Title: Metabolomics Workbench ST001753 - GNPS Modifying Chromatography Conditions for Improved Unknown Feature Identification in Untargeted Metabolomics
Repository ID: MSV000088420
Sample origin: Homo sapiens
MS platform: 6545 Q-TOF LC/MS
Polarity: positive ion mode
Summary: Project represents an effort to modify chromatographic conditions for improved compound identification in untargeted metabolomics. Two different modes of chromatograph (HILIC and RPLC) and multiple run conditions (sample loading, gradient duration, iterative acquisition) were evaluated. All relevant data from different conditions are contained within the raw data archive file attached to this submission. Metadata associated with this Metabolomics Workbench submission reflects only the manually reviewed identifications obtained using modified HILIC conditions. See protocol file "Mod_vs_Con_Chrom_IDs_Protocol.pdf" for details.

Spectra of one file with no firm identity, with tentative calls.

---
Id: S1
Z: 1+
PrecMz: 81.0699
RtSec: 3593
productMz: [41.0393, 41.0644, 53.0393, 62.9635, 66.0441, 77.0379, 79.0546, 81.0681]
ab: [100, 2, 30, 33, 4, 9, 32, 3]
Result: Mass differences fit C2H4 to 53.0393. Best ion formula, uncertain: C6H9+. Possibly formed in the source.

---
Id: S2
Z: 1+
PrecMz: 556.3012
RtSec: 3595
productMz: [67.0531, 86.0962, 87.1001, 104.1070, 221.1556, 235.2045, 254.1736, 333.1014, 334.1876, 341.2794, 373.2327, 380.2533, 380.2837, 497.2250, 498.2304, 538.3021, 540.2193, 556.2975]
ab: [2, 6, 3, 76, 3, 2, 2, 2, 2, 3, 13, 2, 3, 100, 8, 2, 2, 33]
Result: Fragment formulas: 497.2250 C23H39NaO8P+, 104.1070 C5H14NO+, 86.0962 C5H12N+. Ion C26H48NNaO8P+, likely [M+Na]+ of C26H48NO8P; structure open. Class: Glycerophospholipids.
Chance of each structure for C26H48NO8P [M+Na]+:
CCCCCc1oc(CCCCCCC(=O)OCC(O)COP(=O)([O-])OCC[N+](C)(C)C)c(C)c1C (in silico) (12%)
CCCCCc1oc(CCCCCCC(=O)OC(CO)COP(=O)([O-])OCC[N+](C)(C)C)c(C)c1C (in silico) (5%)
other (83%)

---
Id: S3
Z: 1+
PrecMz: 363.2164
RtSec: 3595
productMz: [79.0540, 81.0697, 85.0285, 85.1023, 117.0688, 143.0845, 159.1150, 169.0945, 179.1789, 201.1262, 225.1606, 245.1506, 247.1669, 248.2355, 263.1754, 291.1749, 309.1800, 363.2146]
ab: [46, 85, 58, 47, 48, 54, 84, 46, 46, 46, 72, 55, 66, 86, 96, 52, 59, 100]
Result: Assigned ions: 179.1789 C13H23+, 143.0845 C11H11+, 117.0688 C9H9+, 85.0285 C4H5O2+, 81.0697 C6H9+, 79.0540 C6H7+. Best ion formula, uncertain: C21H31O5+.

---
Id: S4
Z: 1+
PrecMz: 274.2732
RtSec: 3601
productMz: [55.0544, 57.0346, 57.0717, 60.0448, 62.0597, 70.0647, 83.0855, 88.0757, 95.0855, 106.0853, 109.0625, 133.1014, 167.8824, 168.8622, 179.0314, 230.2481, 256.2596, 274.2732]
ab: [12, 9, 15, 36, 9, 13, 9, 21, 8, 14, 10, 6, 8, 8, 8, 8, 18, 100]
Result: Peaks explained: 106.0853 C4H12NO2+, 88.0757 C4H10NO+, 70.0647 C4H8N+, 62.0597 C2H8NO+, 60.0448 C2H6NO+, 55.0544 C4H7+. [M+H]+ of C16H35NO2; a weak lead is Lauryldiethanolamine, CCCCCCCCCCCCN(CCO)CCO or something close to it.

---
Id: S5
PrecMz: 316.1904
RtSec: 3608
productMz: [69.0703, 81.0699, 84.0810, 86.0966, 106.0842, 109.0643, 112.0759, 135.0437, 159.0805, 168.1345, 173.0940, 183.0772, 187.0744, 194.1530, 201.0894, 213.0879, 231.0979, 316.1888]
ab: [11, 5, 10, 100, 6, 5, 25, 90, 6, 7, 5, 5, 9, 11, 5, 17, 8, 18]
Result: [M+H]+ of C19H25NO3, probably piperettine, O=C(CCCCC=Cc1ccc2c(c1)OCO2)N1CCCCC1. Class: Benzodioxoles.
Chance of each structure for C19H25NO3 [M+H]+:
piperettine, O=C(CCCCC=Cc1ccc2c(c1)OCO2)N1CCCCC1 (77%)
other (23%)

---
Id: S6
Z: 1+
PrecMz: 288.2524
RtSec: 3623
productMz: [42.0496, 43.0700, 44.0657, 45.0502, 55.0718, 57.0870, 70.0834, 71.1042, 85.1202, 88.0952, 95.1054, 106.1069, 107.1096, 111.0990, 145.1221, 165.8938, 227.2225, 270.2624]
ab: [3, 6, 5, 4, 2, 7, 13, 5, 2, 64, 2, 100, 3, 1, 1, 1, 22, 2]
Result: The ion is C16H34NO3+. This scan alone may not settle the call. Some main peaks are unassigned, so the spectrum may be mixed.

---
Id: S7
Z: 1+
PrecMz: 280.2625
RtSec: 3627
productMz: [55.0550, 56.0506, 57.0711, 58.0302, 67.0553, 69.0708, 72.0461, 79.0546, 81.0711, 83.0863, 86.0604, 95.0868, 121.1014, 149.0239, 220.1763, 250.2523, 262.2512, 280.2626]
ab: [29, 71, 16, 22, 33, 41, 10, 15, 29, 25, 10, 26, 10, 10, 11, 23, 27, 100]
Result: Mass differences fit H2O to 262.2512, CH2O to 250.2523. Small ions: 121.1014 C9H13+, 86.0604 C4H8NO+, 79.0546 C6H7+. No confident formula. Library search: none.

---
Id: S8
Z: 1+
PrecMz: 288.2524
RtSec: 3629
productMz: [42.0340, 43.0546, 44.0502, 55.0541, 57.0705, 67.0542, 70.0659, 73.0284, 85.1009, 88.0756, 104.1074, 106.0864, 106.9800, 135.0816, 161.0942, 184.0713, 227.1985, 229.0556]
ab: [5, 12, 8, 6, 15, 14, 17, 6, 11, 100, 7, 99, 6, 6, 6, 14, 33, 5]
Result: [M+H]+ of C16H33NO3; a weak lead is Lauryl diethanolamide, CCCCCCCCCCCC(=O)N(CCO)CCO or something close to it. Class: Fatty Acyls.
Chance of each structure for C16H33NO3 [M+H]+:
Lauryl diethanolamide, CCCCCCCCCCCC(=O)N(CCO)CCO (58%)
other (42%)
